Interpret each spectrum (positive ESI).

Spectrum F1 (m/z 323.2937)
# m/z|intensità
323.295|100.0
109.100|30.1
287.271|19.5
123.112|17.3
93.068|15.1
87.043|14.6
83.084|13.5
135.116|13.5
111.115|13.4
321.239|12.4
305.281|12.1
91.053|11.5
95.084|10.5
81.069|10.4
Composition C21H39O2+; not identified further. A better scan would help confirm this. tR 6.6 min.

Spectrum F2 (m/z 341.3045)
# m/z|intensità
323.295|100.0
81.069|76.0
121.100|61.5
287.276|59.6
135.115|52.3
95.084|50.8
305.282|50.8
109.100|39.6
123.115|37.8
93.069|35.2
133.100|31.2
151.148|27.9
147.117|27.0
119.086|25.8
C21H41O3+; most likely C21H40O3 as [M+H]+. No structure assigned. tR 6.6 min.

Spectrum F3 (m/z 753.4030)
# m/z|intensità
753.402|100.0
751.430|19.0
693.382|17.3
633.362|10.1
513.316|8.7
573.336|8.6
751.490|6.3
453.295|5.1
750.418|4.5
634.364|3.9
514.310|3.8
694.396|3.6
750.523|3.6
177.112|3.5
Losses from the precursor: C2H4O2 to 693.382, C6H12O6 to 573.336. Formula: undetermined. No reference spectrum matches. tR 6.7 min.

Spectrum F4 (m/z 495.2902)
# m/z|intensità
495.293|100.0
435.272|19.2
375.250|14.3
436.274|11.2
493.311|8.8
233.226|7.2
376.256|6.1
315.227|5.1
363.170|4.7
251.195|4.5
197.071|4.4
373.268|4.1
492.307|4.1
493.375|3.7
Composition C25H44NaO8+; not identified further. A better scan would help confirm this. tR 6.7 min.

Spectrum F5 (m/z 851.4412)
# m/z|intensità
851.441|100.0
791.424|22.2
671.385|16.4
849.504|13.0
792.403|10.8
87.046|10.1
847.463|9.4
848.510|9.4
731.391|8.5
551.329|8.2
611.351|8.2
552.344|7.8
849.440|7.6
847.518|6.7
Best ion formula, uncertain: C42H68NaO16+. tR 6.7 min.

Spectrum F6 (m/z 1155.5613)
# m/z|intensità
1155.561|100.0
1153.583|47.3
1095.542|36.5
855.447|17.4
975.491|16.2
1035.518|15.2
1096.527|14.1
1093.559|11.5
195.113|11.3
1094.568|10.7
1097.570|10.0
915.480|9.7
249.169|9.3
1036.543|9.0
Losses from the precursor: C2H4O2 to 1095.542, C6H12O6 to 975.491. Formula: undetermined. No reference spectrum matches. tR 6.7 min.

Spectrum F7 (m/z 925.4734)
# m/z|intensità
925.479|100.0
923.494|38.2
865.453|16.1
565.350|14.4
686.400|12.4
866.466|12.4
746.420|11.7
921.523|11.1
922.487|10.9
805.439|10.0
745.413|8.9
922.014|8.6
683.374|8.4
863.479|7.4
Best ion formula, uncertain: C45H74NaO18+. A better scan would help confirm this. (p = 0.74). tR 6.7 min.
Assigned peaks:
925.479: precursor
865.453: C43H70NaO16+
863.479: C44H72NaO15+
805.439: C43H65O14+
746.420: C39H63NaO12+•
745.413: C39H62NaO12+
686.400: C37H59NaO10+•
683.374: C37H56NaO10+
565.350: C33H50NaO6+

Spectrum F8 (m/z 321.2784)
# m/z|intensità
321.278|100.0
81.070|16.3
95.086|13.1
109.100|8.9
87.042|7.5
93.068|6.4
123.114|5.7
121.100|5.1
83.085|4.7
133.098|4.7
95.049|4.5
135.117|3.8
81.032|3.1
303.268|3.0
Composition C21H37O2+; not identified further. A better scan would help confirm this. (p = 0.95). tR 6.8 min.
Assigned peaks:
321.278: precursor
303.268: C21H35O+
135.117: C10H15+
121.100: C9H13+
95.086: C7H11+
95.049: C6H7O+
83.085: C6H11+
81.070: C6H9+
81.032: C5H5O+

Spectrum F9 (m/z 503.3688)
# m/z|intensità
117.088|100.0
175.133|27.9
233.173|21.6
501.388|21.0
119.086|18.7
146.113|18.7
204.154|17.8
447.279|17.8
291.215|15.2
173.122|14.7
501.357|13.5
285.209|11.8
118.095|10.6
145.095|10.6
Fragments with one fitting formula: 119.086 C9H11+. Formula: undetermined. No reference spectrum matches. tR 6.8 min.

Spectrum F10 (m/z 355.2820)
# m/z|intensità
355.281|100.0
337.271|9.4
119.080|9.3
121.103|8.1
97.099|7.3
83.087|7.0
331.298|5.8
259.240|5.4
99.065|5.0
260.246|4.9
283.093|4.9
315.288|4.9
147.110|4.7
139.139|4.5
Best ion formula, uncertain: C21H39O4+. A better scan would help confirm this. tR 6.8 min.

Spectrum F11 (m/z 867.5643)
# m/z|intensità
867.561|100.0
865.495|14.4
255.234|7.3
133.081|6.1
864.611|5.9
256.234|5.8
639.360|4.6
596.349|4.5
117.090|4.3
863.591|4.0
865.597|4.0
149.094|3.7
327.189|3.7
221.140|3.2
Best ion formula, uncertain: C42H84NaO16+. This ion alone may not settle the call. tR 6.8 min.

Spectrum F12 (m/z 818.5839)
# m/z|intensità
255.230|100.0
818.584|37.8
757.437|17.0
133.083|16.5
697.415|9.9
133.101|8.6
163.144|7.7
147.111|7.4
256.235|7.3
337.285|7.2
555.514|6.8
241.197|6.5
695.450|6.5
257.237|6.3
Likely CCCCCCCCCCCCCC(=O)OCCOCCOCCOCCOCCOCCOCCOCCOCCOCCOCCOCCOCCO or a close isomer (C40H80O15, [M+NH4]+). Likely class: Fatty Acyls. A better scan would help confirm this. (p = 0.71). tR 6.8 min.
Ranked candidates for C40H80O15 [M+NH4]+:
0.71 CCCCCCCCCCCCCC(=O)OCCOCCOCCOCCOCCOCCOCCOCCOCCOCCOCCOCCOCCO
0.29 none of these
Assigned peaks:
818.584: precursor
255.230: C16H31O2+
133.101: C10H13+

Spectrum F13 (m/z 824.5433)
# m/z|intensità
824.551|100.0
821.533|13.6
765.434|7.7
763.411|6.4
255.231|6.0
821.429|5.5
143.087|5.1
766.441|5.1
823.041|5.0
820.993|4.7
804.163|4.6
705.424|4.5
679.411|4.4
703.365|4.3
Formula: undetermined. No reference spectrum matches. tR 6.8 min.

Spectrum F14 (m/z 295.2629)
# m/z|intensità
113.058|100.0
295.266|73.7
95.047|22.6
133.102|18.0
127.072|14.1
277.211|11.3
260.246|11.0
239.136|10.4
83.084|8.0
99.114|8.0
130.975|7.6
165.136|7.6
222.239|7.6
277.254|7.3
Fragments with one fitting formula: 83.084 C6H11+. Formula: undetermined. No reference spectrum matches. tR 6.8 min.

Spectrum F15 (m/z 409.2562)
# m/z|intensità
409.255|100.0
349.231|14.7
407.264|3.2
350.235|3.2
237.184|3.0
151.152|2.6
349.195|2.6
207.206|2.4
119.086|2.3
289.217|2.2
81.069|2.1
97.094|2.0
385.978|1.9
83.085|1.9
Best ion formula, uncertain: C21H38NaO6+. tR 6.8 min.

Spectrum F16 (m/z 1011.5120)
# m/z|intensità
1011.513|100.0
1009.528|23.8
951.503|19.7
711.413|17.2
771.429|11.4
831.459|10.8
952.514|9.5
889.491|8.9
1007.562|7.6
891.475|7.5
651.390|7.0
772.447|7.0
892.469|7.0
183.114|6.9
Best ion formula, uncertain: C49H80NaO20+. A better scan would help confirm this. (p = 0.76). tR 6.8 min.
Assigned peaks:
1011.513: precursor
892.469: C43H72O19+•

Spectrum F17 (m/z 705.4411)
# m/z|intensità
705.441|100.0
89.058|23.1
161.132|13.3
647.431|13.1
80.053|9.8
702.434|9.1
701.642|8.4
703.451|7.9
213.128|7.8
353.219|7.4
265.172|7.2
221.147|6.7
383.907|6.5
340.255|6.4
Composition C34H66NaO13+; not identified further. A better scan would help confirm this. tR 6.9 min.

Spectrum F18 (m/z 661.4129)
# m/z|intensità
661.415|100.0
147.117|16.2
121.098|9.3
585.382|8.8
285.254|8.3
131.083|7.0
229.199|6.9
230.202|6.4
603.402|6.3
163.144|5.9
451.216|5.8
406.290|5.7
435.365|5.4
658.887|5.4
C32H62NaO12+; most likely C32H62O12 as [M+Na]+. No structure assigned. A better scan would help confirm this. (p = 0.91). tR 6.9 min.
Ranked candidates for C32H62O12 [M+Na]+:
0.21 CCCCCCCCCCCCCC(=O)OCCOCCOCCOCCOCCOCCOCCOCCOCC(=O)O (in silico)
0.79 none of these
Assigned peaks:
661.415: precursor
585.382: C28H57O12+
435.365: C24H51O6+
230.202: C17H26+•
147.117: C11H15+

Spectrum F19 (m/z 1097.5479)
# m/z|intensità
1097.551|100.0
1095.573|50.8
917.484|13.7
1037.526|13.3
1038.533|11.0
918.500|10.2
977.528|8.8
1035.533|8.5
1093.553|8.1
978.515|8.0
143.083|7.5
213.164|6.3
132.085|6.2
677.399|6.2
Best ion formula, uncertain: C53H86NaO22+. (p = 0.58). tR 6.9 min.
Assigned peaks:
1097.551: precursor
1037.526: C51H82NaO20+
917.484: C47H74NaO16+
677.399: C39H58NaO8+
213.164: C16H21+

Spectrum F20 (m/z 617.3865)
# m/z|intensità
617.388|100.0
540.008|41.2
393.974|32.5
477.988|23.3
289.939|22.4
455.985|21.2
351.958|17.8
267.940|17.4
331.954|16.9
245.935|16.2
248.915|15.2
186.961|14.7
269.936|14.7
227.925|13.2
Best ion formula, uncertain: C30H58NaO11+. A better scan would help confirm this. Some main peaks are unassigned, so the spectrum may be mixed. tR 6.9 min.

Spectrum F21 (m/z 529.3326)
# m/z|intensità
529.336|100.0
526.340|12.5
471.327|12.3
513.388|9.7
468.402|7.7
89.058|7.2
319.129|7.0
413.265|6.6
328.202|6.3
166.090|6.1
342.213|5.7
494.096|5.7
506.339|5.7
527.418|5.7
Composition C26H50NaO9+; not identified further. A better scan would help confirm this. tR 6.9 min.

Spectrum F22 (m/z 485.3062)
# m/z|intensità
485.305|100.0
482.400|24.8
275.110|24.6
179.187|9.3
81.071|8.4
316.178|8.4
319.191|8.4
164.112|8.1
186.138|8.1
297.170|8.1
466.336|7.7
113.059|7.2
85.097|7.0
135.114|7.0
Best ion formula, uncertain: C24H46NaO8+. A better scan would help confirm this. tR 6.9 min.

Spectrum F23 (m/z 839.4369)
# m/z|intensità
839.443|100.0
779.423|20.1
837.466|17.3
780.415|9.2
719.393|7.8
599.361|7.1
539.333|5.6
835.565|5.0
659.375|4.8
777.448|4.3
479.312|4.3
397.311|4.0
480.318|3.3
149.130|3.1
Best ion formula, uncertain: C41H68NaO16+. A better scan would help confirm this. (p = 0.70). tR 6.9 min.
Assigned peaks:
839.443: precursor
779.423: C41H63O14+
719.393: C37H60NaO12+
659.375: C35H56NaO10+
599.361: C28H55O13+
539.333: C31H48NaO6+
480.318: C29H45NaO4+•
479.312: C29H44NaO4+
397.311: C27H41O2+

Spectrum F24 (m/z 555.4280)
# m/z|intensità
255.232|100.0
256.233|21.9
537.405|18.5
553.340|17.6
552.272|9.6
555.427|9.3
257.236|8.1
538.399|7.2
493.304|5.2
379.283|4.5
Formula candidates: C33H55N4O3+ (score 0.19, explains 39%). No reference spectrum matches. tR 6.9 min.

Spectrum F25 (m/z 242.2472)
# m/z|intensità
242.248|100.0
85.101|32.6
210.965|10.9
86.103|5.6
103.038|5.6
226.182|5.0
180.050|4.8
Best ion formula, uncertain: C15H32NO+. (p = 0.73). tR 6.9 min.
Assigned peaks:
242.248: precursor
85.101: C6H13+

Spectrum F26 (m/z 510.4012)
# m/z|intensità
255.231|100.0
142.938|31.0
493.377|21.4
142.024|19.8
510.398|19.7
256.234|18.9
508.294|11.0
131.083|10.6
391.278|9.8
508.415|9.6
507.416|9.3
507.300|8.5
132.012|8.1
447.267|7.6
Best ion formula, uncertain: C26H56NO8+. A better scan would help confirm this. tR 6.9 min.

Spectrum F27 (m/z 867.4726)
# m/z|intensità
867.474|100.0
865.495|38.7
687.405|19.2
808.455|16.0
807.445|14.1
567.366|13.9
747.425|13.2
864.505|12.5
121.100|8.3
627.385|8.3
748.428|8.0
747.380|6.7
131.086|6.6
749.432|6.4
Losses from the precursor: C6H12O6 to 687.405. Formula: undetermined. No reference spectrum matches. tR 7.0 min.

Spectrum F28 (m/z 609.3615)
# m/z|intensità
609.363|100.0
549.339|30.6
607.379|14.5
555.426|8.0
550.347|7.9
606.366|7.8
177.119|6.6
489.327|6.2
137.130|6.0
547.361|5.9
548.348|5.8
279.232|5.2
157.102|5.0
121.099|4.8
Losses from the precursor: C2H4O2 to 549.339. Fragments with one fitting formula: 157.102 C12H13+. Formula: undetermined. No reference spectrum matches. tR 7.0 min.

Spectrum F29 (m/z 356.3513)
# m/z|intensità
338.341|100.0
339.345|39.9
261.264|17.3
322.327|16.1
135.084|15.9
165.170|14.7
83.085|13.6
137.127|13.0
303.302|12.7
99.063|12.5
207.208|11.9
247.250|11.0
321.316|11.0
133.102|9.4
Composition C22H46NO2+; not identified further. tR 7.1 min.

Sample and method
Organism or sample type: Homo sapiens
Instrument: maXis
Study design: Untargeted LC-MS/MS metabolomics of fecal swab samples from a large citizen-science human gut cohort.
Material: feces
Clinical group: unhealthy (not otherwise specified)
Extract: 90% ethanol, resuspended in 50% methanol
Dataset: AmericanGut3K dataset
Tags: Fecal
